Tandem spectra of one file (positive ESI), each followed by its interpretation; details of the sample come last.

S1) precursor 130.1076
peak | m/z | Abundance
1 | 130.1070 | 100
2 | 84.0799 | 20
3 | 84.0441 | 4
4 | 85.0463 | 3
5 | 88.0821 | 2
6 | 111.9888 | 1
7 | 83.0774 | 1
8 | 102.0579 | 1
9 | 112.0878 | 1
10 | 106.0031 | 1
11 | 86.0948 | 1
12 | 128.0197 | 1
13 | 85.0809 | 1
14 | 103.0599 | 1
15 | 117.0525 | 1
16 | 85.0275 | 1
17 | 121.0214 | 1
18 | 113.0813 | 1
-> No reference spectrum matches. Formula: undetermined. It comes off at 0.3 min.

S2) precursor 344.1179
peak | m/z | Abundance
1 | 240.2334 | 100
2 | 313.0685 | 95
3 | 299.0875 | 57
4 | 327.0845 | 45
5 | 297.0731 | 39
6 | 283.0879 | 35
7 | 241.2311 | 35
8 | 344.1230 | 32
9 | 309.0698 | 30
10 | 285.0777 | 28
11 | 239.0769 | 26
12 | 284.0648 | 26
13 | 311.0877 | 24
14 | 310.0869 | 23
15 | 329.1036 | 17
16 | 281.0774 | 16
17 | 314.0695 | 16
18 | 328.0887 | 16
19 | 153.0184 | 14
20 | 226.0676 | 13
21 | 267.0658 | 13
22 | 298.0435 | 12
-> Best ion formula, uncertain: C19H19O6+. What was isolated is the M+1 isotope of that ion. It comes off at 5.2 min.

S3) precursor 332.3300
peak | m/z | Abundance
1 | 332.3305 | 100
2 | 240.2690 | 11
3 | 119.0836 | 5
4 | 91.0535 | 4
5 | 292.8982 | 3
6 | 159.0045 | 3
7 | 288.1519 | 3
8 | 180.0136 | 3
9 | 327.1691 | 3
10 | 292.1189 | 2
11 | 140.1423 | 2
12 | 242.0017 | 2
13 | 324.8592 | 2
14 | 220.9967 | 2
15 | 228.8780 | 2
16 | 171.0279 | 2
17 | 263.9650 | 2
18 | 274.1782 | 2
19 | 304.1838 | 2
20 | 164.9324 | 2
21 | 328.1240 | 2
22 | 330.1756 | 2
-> [M]+ of C23H42N; a weak lead is Benzyl-dimethyl-tetradecylammonium, CCCCCCCCCCCCCC[N+](C)(C)Cc1ccccc1 or something close to it. It comes off at 8.1 min.

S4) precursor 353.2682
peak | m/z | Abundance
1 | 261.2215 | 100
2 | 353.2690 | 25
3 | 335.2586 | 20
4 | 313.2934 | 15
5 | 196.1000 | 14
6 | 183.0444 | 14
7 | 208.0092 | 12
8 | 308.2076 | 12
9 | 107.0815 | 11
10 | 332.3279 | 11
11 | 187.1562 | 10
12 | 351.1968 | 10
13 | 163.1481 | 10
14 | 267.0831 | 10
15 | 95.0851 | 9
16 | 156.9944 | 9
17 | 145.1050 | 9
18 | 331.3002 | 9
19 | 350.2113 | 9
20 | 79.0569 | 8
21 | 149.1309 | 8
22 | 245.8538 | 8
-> C21H37O4+; most likely C21H36O4 as [M+H]+. No structure assigned. Confidence 0.76. It comes off at 8.2 min.
Peak assignments: 353.2690 precursor | 335.2586 C21H35O3+ | 261.2215 C18H29O+ | 163.1481 C12H19+ | 149.1309 C11H17+ | 95.0851 C7H11+

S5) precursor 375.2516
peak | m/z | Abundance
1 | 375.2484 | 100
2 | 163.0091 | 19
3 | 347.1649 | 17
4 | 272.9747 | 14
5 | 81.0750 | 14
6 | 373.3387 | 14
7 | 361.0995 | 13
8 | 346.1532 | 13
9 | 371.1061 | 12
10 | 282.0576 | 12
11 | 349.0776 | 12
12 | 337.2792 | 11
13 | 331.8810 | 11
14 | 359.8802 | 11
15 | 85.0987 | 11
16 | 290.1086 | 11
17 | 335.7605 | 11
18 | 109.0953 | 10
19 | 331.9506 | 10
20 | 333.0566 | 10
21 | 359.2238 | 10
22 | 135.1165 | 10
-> Ion formula C21H36NaO4+; adduct and structure open. This ion alone may not settle the call. Some main peaks are unassigned, so the spectrum may be mixed. It comes off at 8.2 min.

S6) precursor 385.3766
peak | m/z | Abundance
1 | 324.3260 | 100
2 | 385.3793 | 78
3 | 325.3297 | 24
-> Best ion formula, uncertain: C23H49N2O2+. A better scan would help confirm this. Confidence 0.78. It comes off at 8.4 min.
Peak assignments: 385.3793 precursor | 324.3260 C21H42NO+
Chance of each structure for C23H48N2O2 [M+H]+: 3% CC(C)CCCCCCCCCCCCCCC(=O)NCCC[N+](C)(C)[O-] | 3% N,N-dimethyl-3-(octadecanoylamino)propan-1-amine oxide, CCCCCCCCCCCCCCCCCC(=O)NCCC[N+](C)(C)[O-] | 3% N-[3-(2-hydroxyethylamino)propyl]octadecanamide, CCCCCCCCCCCCCCCCCC(=O)NCCCNCCO | 3% N-[2-(2-hydroxyethylamino)ethyl]nonadecanamide, CCCCCCCCCCCCCCCCCCC(=O)NCCNCCO | 88% something else

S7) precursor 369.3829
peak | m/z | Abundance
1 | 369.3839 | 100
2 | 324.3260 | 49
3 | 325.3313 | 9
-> Likely Stearamidopropyl dimethylamine, CCCCCCCCCCCCCCCCCC(=O)NCCCN(C)C or a close isomer (C23H48N2O, [M+H]+). Class: Fatty Acyls. A better scan would help confirm this. Confidence 0.76. It comes off at 8.5 min.
Peak assignments: 369.3839 precursor | 324.3260 C21H42NO+
Chance of each structure for C23H48N2O [M+H]+: 76% Stearamidopropyl dimethylamine, CCCCCCCCCCCCCCCCCC(=O)NCCCN(C)C | 24% something else

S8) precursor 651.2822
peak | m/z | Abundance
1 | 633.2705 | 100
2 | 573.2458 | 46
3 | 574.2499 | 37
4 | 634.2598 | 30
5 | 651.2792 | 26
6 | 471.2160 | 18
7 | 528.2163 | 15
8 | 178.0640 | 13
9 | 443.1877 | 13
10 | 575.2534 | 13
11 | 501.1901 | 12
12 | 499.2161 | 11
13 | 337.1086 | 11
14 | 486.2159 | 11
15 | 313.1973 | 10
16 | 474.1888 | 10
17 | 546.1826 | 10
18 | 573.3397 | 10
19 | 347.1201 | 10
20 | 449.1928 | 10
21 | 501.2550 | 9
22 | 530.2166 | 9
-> Best ion formula, uncertain: C37H39N4O7+. Confidence 0.57. It comes off at 10.1 min.
Peak assignments: 651.2792 precursor | 633.2705 C37H37N4O6+ | 574.2499 C32H36N3O7+ | 573.2458 C35H33N4O4+ | 530.2166 C31H32NO7+ | 528.2163 C35H30NO4+ | 499.2161 C25H31N4O7+ | 486.2159 C32H28N3O2+ | 474.1888 C28H28NO6+ | 471.2160 C31H27N4O+ | 347.1201 C17H19N2O6+ | 178.0640 C13H8N+

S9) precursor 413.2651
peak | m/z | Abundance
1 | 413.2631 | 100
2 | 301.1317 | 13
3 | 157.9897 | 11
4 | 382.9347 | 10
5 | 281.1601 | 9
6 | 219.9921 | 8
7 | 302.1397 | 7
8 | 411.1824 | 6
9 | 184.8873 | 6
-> Ion formula C24H38NaO4+; adduct and structure open. A better scan would help confirm this. It comes off at 11.6 min.

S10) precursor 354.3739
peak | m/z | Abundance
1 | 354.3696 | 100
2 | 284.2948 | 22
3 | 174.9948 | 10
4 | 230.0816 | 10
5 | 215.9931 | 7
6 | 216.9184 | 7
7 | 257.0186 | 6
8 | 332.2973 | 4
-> Best ion formula, uncertain: C23H48NO+. It comes off at 12.0 min.

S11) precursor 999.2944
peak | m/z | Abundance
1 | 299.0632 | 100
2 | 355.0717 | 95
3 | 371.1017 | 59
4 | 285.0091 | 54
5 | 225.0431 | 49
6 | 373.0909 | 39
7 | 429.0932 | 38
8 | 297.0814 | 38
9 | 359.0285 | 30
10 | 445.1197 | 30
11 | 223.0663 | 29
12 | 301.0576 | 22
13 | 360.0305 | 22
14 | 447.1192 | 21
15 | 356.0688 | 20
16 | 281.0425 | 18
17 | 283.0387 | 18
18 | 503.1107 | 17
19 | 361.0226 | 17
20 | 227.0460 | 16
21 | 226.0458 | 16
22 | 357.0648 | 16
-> Reads as siloxane background ion. Confidence 0.95. It comes off at 13.1 min.

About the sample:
Organism: Citrus sinensis
MS platform: maXis 4G
Preparation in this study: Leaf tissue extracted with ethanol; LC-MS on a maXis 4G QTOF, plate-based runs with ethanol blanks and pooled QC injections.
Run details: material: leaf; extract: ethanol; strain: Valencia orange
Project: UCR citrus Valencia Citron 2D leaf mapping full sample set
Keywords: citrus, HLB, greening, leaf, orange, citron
